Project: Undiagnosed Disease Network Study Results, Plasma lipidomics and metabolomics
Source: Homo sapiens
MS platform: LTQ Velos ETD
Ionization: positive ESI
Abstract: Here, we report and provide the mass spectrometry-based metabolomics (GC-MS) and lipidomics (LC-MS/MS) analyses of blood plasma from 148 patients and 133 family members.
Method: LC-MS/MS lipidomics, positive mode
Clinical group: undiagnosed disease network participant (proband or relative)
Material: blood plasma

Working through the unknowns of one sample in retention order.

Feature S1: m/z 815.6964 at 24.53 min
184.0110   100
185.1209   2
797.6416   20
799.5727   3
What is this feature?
Ion formula probably C47H96N2O6P+. This scan alone may not settle the call.

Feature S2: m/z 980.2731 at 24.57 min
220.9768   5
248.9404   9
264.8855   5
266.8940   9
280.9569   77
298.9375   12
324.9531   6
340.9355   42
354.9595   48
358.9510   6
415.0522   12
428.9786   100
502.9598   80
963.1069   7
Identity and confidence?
Reads as siloxane background ion. This scan alone may not settle the call. Estimated probability 0.93.

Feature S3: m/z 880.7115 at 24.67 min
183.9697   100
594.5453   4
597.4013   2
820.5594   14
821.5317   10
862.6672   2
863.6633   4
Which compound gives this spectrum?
The ion is C52H99NO7P+. This scan alone may not settle the call. Much of the strong signal is not assigned to this ion.
